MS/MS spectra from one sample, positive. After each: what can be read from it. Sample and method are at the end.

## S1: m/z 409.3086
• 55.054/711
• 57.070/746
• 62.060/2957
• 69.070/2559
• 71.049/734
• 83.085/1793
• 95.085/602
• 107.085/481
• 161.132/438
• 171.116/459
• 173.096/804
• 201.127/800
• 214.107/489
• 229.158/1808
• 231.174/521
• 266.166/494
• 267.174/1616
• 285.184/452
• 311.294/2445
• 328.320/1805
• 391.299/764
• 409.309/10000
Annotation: Ion formula C28H41O2+; adduct and structure open. Confidence 0.94. tR 499 s.
Annotated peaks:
55.054: C4H7+
57.070: C4H9+
69.070: C5H9+
71.049: C4H7O+
83.085: C6H11+
95.085: C7H11+
107.085: C8H11+
161.132: C12H17+
171.116: C13H15+
173.096: C12H13O+
201.127: C14H17O+
229.158: C16H21O+
231.174: C16H23O+
266.166: C19H22O+•
267.174: C19H23O+
285.184: C19H25O2+
391.299: C28H39O+ (loss of H2O)
409.309: C28H41O2+ (precursor)

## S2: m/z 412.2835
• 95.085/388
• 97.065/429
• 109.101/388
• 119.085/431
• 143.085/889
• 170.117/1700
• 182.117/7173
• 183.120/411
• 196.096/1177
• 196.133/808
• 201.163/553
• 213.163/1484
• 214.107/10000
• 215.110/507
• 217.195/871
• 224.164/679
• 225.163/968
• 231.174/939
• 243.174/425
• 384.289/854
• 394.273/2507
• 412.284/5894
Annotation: Ion formula C26H38NO3+; adduct and structure open. Class: Prenol lipids. Confidence 0.99. tR 499 s.
Annotated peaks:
97.065: C6H9O+
119.085: C9H11+
143.085: C11H11+
170.117: C9H16NO2+
182.117: C10H16NO2+
196.096: C10H14NO3+
196.133: C11H18NO2+
201.163: C15H21+
213.163: C16H21+
217.195: C16H25+
224.164: C13H22NO2+
225.163: C17H21+
231.174: C16H23O+
243.174: C17H23O+
384.289: C25H38NO2+ (loss of CO)
394.273: C26H36NO2+ (loss of H2O)
412.284: C26H38NO3+ (precursor)

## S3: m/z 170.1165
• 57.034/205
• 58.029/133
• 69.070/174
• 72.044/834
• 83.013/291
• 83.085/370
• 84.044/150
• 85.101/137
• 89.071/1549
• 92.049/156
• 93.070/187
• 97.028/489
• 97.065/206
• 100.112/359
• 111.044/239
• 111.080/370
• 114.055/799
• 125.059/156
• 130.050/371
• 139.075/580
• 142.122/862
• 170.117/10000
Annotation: C9H16NO2+; most likely C9H15NO2 as [M+H]+. No structure assigned. Confidence 0.90. tR 502 s.
Annotated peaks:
57.034: C3H5O+
58.029: C2H4NO+
69.070: C5H9+
72.044: C3H6NO+ (loss of C6H10O)
83.013: C4H3O2+ (loss of C5H13N)
83.085: C6H11+ (loss of C3H5NO2)
84.044: C4H6NO+ (loss of C5H10O)
85.101: C6H13+ (loss of C3H3NO2)
92.049: C6H6N+ (loss of C3H10O2)
93.070: C7H9+ (loss of C2H7NO2)
97.028: C5H5O2+ (loss of C4H11N)
97.065: C6H9O+ (loss of C3H7NO)
100.112: C6H14N+ (loss of C3H2O2)
111.044: C6H7O2+ (loss of C3H9N)
111.080: C7H11O+ (loss of C2H5NO)
114.055: C5H8NO2+ (loss of C4H8)
125.059: C7H9O2+ (loss of C2H7N)
139.075: C8H11O2+ (loss of CH5N)
142.122: C8H16NO+ (loss of CO)
170.117: C9H16NO2+ (precursor)

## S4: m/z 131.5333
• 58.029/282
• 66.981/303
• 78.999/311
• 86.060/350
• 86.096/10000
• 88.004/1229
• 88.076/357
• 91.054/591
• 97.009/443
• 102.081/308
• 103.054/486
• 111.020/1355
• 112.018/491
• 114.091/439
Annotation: No confident match or formula. tR 503 s.

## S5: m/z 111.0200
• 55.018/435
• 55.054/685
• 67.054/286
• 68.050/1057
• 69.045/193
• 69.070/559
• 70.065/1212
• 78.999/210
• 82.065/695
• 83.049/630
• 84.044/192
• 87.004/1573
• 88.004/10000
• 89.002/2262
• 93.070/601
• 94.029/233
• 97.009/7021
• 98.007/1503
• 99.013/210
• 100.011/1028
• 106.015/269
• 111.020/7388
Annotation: Not annotated. tR 504 s.

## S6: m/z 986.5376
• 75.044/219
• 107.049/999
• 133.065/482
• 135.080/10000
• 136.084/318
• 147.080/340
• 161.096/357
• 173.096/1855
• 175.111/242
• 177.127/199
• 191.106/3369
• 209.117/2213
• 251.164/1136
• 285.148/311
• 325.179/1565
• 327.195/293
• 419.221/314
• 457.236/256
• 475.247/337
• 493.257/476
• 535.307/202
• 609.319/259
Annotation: C60H76NO11+; most likely C60H72O11 as [M+NH4]+. No structure assigned. Confidence 0.74. tR 504 s.
Structure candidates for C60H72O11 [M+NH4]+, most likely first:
CC(C)OCC(O)COc1ccc(C(C)(C)c2ccc(OCC(O)COc3ccc(C(C)(C)c4ccc(OCC(O)COc5ccc(C(C)(C)c6ccc(OCC7CO7)cc6)cc5)cc4)cc3)cc2)cc1 (in silico): 0.13
something else: 0.87
Annotated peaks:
107.049: C7H7O+
133.065: C9H9O+
135.080: C9H11O+
173.096: C12H13O+
191.106: C12H15O2+
209.117: C12H17O3+
251.164: C15H23O3+
325.179: C21H25O3+
493.257: C30H37O6+

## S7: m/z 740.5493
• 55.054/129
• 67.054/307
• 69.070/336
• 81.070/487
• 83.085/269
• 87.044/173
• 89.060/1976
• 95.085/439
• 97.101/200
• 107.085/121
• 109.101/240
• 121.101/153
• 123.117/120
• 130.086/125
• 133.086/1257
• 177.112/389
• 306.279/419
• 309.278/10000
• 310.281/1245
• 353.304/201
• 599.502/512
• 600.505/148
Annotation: C38H78NO12+; most likely C38H74O12 as [M+NH4]+. No structure assigned. A better scan would help confirm this. Confidence 0.87. tR 505 s.
Structure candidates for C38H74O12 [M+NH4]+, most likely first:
CCCCCCCCC=CCCCCCCCC(=O)OCCOCCOCCOCCOCCOCCOCCOCCOCCOCCO (in silico): 0.18
something else: 0.82
Annotated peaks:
81.070: C6H9+
89.060: C4H9O2+
95.085: C7H11+
133.086: C6H13O3+
306.279: C20H36NO+
309.278: C20H37O2+

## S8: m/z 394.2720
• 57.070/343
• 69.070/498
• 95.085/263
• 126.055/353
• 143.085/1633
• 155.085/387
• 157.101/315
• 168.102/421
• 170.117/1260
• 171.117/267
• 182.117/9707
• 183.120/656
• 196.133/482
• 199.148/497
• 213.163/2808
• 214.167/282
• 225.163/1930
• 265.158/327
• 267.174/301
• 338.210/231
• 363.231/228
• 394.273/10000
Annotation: Best ion formula, uncertain: C26H36NO2+. Confidence 0.64. tR 506 s.
Annotated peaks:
69.070: C5H9+
143.085: C11H11+
168.102: C9H14NO2+
170.117: C9H16NO2+
182.117: C10H16NO2+
196.133: C11H18NO2+
199.148: C15H19+
213.163: C16H21+
225.163: C17H21+
394.273: C26H36NO2+ (precursor)

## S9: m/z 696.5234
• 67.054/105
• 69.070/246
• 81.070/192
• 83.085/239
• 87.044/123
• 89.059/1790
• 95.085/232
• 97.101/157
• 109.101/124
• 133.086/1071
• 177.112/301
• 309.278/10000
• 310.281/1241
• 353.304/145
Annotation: Tentatively CCCCCCCCC=CCCCCCCCC(=O)OCCOCCOCCOCCOCCOCCOCCOCCOCCO or a related isomer (C36H70O11, [M+NH4]+). Class: Fatty Acyls. Confidence 0.65. tR 506 s.
Structure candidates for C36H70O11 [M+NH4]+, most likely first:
CCCCCCCCC=CCCCCCCCC(=O)OCCOCCOCCOCCOCCOCCOCCOCCOCCO: 0.65
something else: 0.35
Annotated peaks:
89.059: C4H9O2+
133.086: C6H13O3+
309.278: C20H37O2+

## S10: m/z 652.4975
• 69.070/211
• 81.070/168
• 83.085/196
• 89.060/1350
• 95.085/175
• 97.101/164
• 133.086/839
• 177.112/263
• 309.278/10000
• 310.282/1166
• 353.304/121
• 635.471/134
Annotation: Tentatively CCCCCCCCC=CCCCCCCCC(=O)OCCOCCOCCOCCOCCOCCOCCOCCO or a related isomer (C34H66O10, [M+NH4]+). Confidence 0.59. tR 508 s.
Structure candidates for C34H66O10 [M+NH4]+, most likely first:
CCCCCCCCC=CCCCCCCCC(=O)OCCOCCOCCOCCOCCOCCOCCOCCO: 0.59
something else: 0.41
Annotated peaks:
309.278: C20H37O2+

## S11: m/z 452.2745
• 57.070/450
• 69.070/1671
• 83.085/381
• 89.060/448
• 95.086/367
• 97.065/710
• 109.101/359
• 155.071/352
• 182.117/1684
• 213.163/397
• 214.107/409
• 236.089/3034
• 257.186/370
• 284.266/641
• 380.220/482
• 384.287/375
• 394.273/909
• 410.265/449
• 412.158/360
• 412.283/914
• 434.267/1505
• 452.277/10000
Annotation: Tentatively Antibiotic PF 1052, CCC(C)C1C(=O)C(=C(O)C2C3C(C)CC(C)CC3C=CC2C2(C)OC2C)C(=O)N1C or a related isomer (C26H39NO4, [M+Na]+). A better scan would help confirm this. Confidence 0.52. tR 509 s.
Structure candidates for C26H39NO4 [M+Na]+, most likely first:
Antibiotic PF 1052, CCC(C)C1C(=O)C(=C(O)C2C3C(C)CC(C)CC3C=CC2C2(C)OC2C)C(=O)N1C: 0.52
C=C(C(C)O)C1C=CC2CC(C)CC(C)C2C1C(O)=C1C(=O)C(C(C)CC)N(C)C1=O: 0.05
CC1=CC2CC(C)CC(C)C2C(C(=O)C2=C(O)C(C(C)C)N(C)C2=O)C1C1(C)OC1C: 0.04
something else: 0.39
Annotated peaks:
57.070: C4H9+
69.070: C5H9+
83.085: C6H11+
95.086: C7H11+
97.065: C6H9O+
109.101: C8H13+
155.071: C8H11O3+
182.117: C10H16NO2+
213.163: C16H21+
214.107: C10H16NO4+
236.089: C10H15NNaO4+
257.186: C16H26NaO+
380.220: C22H31NNaO3+ (loss of C4H8O)
394.273: C26H36NO2+ (loss of H3NaO2)
410.265: C24H37NNaO3+ (loss of C2H2O)
412.283: C26H38NO3+ (loss of HNaO)
434.267: C26H37NNaO3+ (loss of H2O)
452.277: C26H39NNaO4+ (precursor)

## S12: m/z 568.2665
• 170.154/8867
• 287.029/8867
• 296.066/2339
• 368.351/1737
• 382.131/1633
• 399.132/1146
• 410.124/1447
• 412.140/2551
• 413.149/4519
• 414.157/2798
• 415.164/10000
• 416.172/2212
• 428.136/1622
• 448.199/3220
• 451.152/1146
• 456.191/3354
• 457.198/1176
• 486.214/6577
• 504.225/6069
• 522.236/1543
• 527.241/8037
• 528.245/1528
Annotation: Low-mass fragments fit 170.154 C10H20NO+. tR 509 s.

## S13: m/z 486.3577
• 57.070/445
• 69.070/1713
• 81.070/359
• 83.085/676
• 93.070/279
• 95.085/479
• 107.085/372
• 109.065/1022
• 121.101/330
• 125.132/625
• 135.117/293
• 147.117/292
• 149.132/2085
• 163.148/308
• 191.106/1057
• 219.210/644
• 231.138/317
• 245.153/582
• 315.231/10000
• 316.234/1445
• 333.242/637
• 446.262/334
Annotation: Best ion formula, uncertain: C30H48NO4+. Another ion of the same compound would help confirm this. Confidence 0.51. tR 510 s.
Annotated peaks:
57.070: C4H9+
69.070: C5H9+
83.085: C6H11+
95.085: C7H11+
109.065: C7H9O+
125.132: C9H17+
149.132: C11H17+
191.106: C12H15O2+
219.210: C16H27+
245.153: C16H21O2+
315.231: C21H31O2+
333.242: C21H33O3+

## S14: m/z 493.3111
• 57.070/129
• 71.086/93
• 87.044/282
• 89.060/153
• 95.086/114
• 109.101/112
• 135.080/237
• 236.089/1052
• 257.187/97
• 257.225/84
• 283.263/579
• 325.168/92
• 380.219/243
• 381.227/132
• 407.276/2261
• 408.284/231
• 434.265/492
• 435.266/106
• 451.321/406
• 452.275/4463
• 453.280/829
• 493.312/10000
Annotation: Low-mass fragments fit 135.080 C9H11O+, 87.044 C4H7O2+. tR 510 s.

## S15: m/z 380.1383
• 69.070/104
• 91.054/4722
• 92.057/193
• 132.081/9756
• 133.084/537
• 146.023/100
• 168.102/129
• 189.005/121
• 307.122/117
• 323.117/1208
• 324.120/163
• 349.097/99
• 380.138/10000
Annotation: [M+H]+ of C24H17N3O2, probably Benzomalvin B, CN1C(=O)c2ccccc2-n2c(nc3ccccc3c2=O)C1=Cc1ccccc1. Class: Pyrimidodiazepines. Confidence 0.73. tR 511 s.
Structure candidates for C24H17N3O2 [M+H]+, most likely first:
Benzomalvin B, CN1C(=O)c2ccccc2-n2c(nc3ccccc3c2=O)C1=Cc1ccccc1: 0.73
something else: 0.27
Annotated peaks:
91.054: C7H7+ benzyl/tropylium
132.081: C9H10N+
323.117: C22H15N2O+ (loss of C2H3NO)
380.138: C24H18N3O2+ (precursor)

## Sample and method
Source: Alternaria
MS platform: Q Exactive
Sample: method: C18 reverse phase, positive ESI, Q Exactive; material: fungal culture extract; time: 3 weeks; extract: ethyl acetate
Data set: Chemical and Genetic Fungal Diversity
Accession: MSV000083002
